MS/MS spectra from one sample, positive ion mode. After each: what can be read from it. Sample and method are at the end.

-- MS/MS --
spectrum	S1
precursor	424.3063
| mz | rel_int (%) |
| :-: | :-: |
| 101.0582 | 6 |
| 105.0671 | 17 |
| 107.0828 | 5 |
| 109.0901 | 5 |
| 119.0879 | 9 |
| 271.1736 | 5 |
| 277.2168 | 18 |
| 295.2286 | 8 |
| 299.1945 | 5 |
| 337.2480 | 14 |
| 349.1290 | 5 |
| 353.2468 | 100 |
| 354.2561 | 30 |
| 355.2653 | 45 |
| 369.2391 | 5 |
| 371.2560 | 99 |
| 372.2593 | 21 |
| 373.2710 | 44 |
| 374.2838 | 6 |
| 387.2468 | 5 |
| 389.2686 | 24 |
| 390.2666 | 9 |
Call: Tentatively 3-alpha-7-beta-12-keto, CC(CCC(=O)O)C1CCC2C3C(O)CC4CC(O)CCC4(C)C3CC(=O)C12C or a related isomer (C24H38O5, [M+NH4]+). Class: Steroids and steroid derivatives. Elutes at 14.6 min.
Assigned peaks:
  m/z 101.0582 C5H9O2+
  m/z 277.2168 C18H29O2+ (C6H13NO3 lost)
  m/z 353.2468 C24H33O2+ (H9NO3 lost)
  m/z 371.2560 C24H35O3+ (2 H2O + NH3 lost)
  m/z 389.2686 C24H37O4+ (H2O + NH3 lost)
Chance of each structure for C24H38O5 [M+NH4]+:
  19% 3-alpha-7-beta-12-keto, CC(CCC(=O)O)C1CCC2C3C(O)CC4CC(O)CCC4(C)C3CC(=O)C12C
  11% 6alpha,7alpha-Dihydroxy-3-oxo-5beta-cholan-24-oic Acid, CC(CCC(=O)O)C1CCC2C3C(O)C(O)C4CC(=O)CCC4(C)C3CCC12C
  5% 6beta,12alpha-Dihydroxy-3-oxo-5beta-cholan-24-oic Acid, CC(CCC(=O)O)C1CCC2C3CC(O)C4CC(=O)CCC4(C)C3CC(O)C12C
  4% CC(CCC(=O)O)C1CCC2C3CCC4CC(O)CC(=O)C4(C)C3CC(O)C12C
  3% CC(CCC(=O)O)C1CCC2C3OC(=O)CC4CC(O)CCC4(C)C3CCC12C
  58% something else

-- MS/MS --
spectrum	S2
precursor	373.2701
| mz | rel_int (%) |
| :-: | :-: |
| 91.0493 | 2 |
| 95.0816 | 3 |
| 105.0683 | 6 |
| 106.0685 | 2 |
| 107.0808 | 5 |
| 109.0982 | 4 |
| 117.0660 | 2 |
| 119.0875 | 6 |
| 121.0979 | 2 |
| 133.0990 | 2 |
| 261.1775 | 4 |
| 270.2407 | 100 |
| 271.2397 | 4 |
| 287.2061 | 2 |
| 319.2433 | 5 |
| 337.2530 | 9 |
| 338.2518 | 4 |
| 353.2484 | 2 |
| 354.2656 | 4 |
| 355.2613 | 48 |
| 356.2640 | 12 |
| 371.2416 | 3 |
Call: Likely Lipoxamycin, CC(C)CCCC(=O)CCCCCCC(=O)CCN(O)C(=O)C(N)CO (C19H36N2O5, [M+H]+). Elutes at 14.6 min.
Assigned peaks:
  m/z 105.0683 C8H9+
  m/z 107.0808 C3H11N2O2+
  m/z 270.2407 C16H32NO2+ (C3H5NO3 lost)
  m/z 319.2433 C17H35O5+ (C2H2N2 lost)

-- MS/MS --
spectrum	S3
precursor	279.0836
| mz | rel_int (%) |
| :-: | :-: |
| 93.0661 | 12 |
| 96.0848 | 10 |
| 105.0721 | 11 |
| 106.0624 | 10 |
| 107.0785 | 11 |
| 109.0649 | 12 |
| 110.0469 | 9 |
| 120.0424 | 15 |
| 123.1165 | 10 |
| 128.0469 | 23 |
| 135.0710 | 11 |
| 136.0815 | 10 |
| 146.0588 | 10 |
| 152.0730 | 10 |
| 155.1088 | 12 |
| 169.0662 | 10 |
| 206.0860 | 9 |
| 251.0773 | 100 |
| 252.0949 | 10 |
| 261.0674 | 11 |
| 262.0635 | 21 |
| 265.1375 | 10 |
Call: Low-mass fragments fit 123.1165 C9H15+. Candidate ion formulas, none certain: C9H15N2O8+ (47% of fragment height); C10H19N2O3S2+ (64% of fragment height). Elutes at 14.9 min.

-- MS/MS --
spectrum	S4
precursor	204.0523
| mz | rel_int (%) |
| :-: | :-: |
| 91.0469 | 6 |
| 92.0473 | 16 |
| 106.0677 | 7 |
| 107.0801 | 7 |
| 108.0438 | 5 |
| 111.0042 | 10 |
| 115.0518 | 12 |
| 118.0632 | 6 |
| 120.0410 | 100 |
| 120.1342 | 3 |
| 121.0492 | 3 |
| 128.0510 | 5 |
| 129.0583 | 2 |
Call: Candidate ion formulas, none certain: C7H10NO6+ (51% of fragment height). Elutes at 14.2 min.

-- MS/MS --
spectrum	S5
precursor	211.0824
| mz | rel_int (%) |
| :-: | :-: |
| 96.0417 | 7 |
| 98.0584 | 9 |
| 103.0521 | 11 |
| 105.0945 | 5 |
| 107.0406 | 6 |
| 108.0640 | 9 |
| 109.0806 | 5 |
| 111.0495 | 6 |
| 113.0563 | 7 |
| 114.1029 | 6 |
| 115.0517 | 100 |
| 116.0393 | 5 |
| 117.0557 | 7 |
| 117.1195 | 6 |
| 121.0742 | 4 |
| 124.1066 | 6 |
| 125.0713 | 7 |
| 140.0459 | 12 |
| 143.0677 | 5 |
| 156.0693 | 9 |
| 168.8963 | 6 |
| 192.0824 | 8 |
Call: Low-mass fragments fit 125.0713 C6H9N2O+, 108.0640 C3H10NO3+. Elutes at 14.9 min.

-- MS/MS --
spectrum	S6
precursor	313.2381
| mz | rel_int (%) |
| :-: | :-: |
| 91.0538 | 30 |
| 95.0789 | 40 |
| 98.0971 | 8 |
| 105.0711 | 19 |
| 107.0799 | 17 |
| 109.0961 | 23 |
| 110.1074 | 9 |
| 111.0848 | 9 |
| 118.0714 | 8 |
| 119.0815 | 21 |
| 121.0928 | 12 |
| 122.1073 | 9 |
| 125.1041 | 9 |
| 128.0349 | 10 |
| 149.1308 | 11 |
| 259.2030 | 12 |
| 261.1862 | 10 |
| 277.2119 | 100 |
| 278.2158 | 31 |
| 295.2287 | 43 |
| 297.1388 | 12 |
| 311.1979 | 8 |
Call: Ion formula probably C18H33O4+. Some main peaks are unassigned, so the spectrum may be mixed. Elutes at 14.2 min.

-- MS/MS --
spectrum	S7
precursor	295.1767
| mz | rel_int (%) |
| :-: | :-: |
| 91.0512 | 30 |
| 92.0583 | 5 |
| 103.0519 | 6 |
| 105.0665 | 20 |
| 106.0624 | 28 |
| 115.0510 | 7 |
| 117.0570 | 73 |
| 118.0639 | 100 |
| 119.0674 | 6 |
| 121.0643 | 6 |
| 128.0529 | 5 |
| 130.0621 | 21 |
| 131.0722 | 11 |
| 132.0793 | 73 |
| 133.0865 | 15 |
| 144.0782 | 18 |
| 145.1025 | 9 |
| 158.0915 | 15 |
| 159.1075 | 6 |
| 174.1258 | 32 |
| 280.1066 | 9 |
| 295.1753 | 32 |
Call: Candidate ion formulas, none certain: C14H23N4O3+ (85% of fragment height). Elutes at 14.7 min.

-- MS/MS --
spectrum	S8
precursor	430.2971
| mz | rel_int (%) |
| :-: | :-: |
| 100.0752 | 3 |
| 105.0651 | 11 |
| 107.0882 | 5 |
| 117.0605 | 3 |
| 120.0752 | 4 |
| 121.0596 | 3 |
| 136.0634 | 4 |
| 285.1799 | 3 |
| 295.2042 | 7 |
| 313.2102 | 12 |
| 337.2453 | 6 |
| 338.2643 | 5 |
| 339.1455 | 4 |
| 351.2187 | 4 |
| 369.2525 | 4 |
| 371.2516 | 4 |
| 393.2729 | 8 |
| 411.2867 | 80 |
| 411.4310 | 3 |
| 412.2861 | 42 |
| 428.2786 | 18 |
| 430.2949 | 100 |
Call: Ion formula probably C24H41NNaO4+. Another ion of the same compound would help confirm this. Elutes at 14.4 min.

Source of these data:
MS platform: micrOTOF-Q II
Preparation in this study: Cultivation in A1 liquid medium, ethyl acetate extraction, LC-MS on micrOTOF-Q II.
Study design: Marine bacteria isolated from Brazilian waters were grown in A1 liquid medium and extracted with ethyl acetate. The design compares different isolates against a medium-only control.
Material: bacterial culture extract
Method: micrOTOF-Q II
Medium: A1 liquid medium
Run type: medium control
Extract: ethyl acetate
Title: Marine Bacteria from Sao / Brazil
